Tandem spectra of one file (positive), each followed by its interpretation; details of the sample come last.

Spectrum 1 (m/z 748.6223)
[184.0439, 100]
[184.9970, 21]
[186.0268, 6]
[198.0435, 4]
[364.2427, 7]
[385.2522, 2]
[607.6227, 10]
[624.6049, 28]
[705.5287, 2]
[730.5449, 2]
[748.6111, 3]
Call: Best ion formula, uncertain: C42H87NO7P+. Estimated probability 0.59. Eluted at 3549 s.

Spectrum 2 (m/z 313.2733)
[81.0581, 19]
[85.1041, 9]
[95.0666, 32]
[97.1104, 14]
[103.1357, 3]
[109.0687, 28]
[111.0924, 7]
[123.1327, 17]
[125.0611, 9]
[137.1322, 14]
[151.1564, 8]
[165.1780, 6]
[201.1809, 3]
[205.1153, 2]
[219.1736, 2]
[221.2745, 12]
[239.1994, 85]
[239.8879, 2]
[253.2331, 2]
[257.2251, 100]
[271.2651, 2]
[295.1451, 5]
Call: Best ion formula, uncertain: C19H37O3+. Eluted at 3581 s.

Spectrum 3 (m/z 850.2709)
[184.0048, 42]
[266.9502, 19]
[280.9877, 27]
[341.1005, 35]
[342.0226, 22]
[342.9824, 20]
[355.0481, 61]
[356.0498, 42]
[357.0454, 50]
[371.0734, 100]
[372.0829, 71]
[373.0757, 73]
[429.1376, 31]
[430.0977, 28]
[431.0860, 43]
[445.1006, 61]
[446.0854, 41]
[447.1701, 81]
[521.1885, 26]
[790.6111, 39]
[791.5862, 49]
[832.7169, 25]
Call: Reads as siloxane background ion. A better scan would help confirm this. Estimated probability 0.93. Eluted at 3514 s.

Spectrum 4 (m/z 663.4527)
[383.1413, 13] C22H24O4P+
[439.2040, 51] C26H32O4P+
[495.2666, 100] C30H40O4P+
[551.3290, 12] C34H48O4P+
Call: [M+H]+ of C42H63O4P; probably Tris(2,4-di-tert-butylphenyl)phosphate, CC(C)(C)c1ccc(OP(=O)(Oc2ccc(C(C)(C)C)cc2C(C)(C)C)Oc2ccc(C(C)(C)C)cc2C(C)(C)C)c(C(C)(C)C)c1 or a near isomer. Estimated probability 0.83. Eluted at 3543 s.
Possible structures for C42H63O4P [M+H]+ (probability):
  Tris(2,4-di-tert-butylphenyl)phosphate, CC(C)(C)c1ccc(OP(=O)(Oc2ccc(C(C)(C)C)cc2C(C)(C)C)Oc2ccc(C(C)(C)C)cc2C(C)(C)C)c(C(C)(C)C)c1 43%
  tris(3,5-ditert-butylphenyl) phosphate, CC(C)(C)c1cc(OP(=O)(Oc2cc(C(C)(C)C)cc(C(C)(C)C)c2)Oc2cc(C(C)(C)C)cc(C(C)(C)C)c2)cc(C(C)(C)C)c1 3%
  not listed 54%

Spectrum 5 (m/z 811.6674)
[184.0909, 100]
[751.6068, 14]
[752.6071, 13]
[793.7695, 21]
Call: Best ion formula, uncertain: C47H92N2O6P+. This ion alone may not settle the call. Some main peaks are unassigned, so the spectrum may be mixed. Eluted at 3552 s.

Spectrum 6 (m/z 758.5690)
[184.0033, 100]
[280.9688, 9]
[429.1181, 6]
[503.0049, 13]
[551.6008, 2]
[574.5327, 8]
[575.5736, 6]
[617.6039, 15]
[681.2649, 2]
[697.4375, 5]
[698.4987, 51]
[699.4949, 47] C39H72O8P+ loss of C3H9N
[740.6893, 4]
Call: Tentatively the lipid PC 34:2 (C42H80NO8P, [M+H]+). A better scan would help confirm this. Estimated probability 0.59. Eluted at 3559 s.

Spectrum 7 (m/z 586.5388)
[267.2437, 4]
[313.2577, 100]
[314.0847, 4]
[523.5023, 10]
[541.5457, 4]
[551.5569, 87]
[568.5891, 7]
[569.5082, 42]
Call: Best ion formula, uncertain: C35H72NO5+. A better scan would help confirm this. Some main peaks are unassigned, so the spectrum may be mixed. Eluted at 3579 s.

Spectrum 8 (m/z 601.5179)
[93.0701, 6] C7H9+
[95.0858, 29] C7H11+
[97.1015, 9] C7H13+
[107.0858, 6] C8H11+
[109.1014, 20] C8H13+
[111.1171, 5] C8H15+
[121.1014, 15] C9H13+
[123.1170, 11] C9H15+
[135.1170, 13] C10H15+
[137.1326, 6] C10H17+
[149.1327, 8] C11H17+
[151.1483, 4] C11H19+
[163.1482, 6] C12H19+
[245.2266, 5] C18H29+
[247.2422, 4] C18H31+
[262.2534, 9]
[263.2381, 14] C18H31O+
[264.2688, 9]
[265.2557, 7]
[527.4827, 11] C36H63O2+ loss of C3H6O2
[545.4940, 16] C36H65O3+ loss of C3H4O
[601.5193, 100] C39H69O4+ (precursor)
Call: Best ion formula, uncertain: C39H69O4+. Estimated probability 0.85. Eluted at 3500 s.

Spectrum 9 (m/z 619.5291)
[95.0857, 47] C7H11+
[97.1013, 28] C7H13+
[107.0857, 13] C8H11+
[109.1013, 40] C8H13+
[111.1169, 17] C8H15+
[121.1012, 29] C9H13+
[123.1168, 26] C9H15+
[133.1012, 15] C10H13+
[135.1169, 27] C10H15+
[137.1327, 14] C10H17+
[147.1168, 13] C11H15+
[149.1324, 17] C11H17+
[161.1324, 16] C12H17+
[163.1481, 13] C12H19+
[175.1480, 12] C13H19+
[263.2371, 17] C18H31O+
[337.2730, 11] C21H37O3+
[509.4708, 13] C36H61O+
[527.4819, 87] C36H63O2+ loss of C3H8O3
[545.4932, 82] C36H65O3+ loss of C3H6O2
[601.5182, 57] C39H69O4+ loss of H2O
[619.5286, 100] C39H71O5+ (precursor)
Call: Likely formula C39H70O5 ([M+H]+, ion C39H71O5+). Estimated probability 0.85. Eluted at 3507 s.

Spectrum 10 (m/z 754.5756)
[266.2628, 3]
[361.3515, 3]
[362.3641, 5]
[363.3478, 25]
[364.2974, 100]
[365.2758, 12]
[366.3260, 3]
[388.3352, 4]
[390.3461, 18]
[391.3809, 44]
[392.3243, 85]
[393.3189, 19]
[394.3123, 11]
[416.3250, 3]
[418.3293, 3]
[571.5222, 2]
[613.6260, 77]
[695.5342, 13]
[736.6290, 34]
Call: The ion is C43H81NO7P+. A better scan would help confirm this. Eluted at 3518 s.

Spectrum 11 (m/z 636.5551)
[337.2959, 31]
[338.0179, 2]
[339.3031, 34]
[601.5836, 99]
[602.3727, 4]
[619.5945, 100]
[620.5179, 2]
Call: Reads as inorganic or metal-containing ion. Estimated probability 0.80. Eluted at 3497 s.

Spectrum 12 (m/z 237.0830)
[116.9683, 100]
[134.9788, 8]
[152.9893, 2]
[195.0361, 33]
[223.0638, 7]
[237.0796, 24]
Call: Reads as calcium adduct ion (CaC8H21O3S+). Estimated probability 0.93. Eluted at 3550 s.

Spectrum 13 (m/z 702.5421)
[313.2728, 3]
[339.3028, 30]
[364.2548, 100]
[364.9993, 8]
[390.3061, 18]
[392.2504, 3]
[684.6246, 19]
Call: Best ion formula, uncertain: C39H77NO7P+. A better scan would help confirm this. Eluted at 3483 s.

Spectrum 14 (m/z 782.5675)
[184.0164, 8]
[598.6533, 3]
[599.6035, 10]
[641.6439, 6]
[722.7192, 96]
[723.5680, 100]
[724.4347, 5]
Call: Best ion formula, uncertain: C44H81NO8P+. Eluted at 3509 s.

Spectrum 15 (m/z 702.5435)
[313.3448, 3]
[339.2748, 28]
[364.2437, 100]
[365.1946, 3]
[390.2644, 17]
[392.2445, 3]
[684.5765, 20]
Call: Best ion formula, uncertain: C39H77NO7P+. A better scan would help confirm this. Eluted at 3560 s.

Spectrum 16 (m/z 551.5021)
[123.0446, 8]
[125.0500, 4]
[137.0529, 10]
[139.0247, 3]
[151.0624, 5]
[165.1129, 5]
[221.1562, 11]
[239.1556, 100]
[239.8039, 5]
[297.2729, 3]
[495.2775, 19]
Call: The ion is C35H67O4+. A better scan would help confirm this. Eluted at 3578 s.

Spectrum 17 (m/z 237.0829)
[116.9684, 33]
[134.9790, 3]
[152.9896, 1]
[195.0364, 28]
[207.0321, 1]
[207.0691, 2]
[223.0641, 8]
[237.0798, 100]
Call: Reads as calcium adduct ion (CaC8H21O3S+). Estimated probability 0.93. Eluted at 3479 s.

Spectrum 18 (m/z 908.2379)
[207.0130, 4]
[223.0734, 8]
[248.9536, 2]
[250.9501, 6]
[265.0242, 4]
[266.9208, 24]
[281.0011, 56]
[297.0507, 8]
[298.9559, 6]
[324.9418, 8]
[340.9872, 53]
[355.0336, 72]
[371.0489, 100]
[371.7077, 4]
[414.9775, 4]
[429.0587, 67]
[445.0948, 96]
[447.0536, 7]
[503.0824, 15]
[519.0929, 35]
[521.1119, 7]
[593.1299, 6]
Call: Reads as siloxane background ion. A better scan would help confirm this. Estimated probability 0.93. Eluted at 3496 s.

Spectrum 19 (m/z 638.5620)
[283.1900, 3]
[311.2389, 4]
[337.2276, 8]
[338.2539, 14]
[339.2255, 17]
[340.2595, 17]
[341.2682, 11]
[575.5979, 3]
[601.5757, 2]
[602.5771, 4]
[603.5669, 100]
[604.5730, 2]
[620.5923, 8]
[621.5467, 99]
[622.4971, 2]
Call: Reads as inorganic or metal-containing ion. A better scan would help confirm this. Estimated probability 0.78. Eluted at 3508 s.

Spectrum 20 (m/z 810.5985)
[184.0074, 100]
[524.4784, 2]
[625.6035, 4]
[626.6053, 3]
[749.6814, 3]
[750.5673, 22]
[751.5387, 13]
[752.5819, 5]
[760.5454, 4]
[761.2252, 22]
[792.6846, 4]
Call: Best ion formula, uncertain: C46H85NO8P+. Estimated probability 0.85. Eluted at 3490 s.

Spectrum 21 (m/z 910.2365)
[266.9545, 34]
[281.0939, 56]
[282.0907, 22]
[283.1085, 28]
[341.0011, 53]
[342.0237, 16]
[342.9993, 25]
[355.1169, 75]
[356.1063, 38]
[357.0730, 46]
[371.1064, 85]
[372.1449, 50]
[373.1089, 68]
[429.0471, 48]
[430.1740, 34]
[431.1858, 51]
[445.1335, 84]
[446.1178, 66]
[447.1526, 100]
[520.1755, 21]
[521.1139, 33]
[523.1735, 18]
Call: Reads as siloxane background ion. A better scan would help confirm this. Estimated probability 0.93. Eluted at 3496 s.

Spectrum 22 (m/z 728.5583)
[337.2852, 23]
[339.3325, 21]
[364.2680, 41]
[365.3316, 15]
[390.2801, 91] C27H36NO+
[390.9445, 4]
[392.3206, 100]
[587.5819, 4]
[669.5627, 2]
[710.6133, 33]
Call: Best ion formula, uncertain: C41H79NO7P+. A better scan would help confirm this. Estimated probability 0.75. Eluted at 3499 s.

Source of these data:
Source: Mus musculus
Acquired on: LTQ Orbitrap Velos Pro
This injection: method: lipidomics LC-MS/MS positive mode, LTQ Orbitrap Velos Pro; time: 4 days; material: lung
Dataset: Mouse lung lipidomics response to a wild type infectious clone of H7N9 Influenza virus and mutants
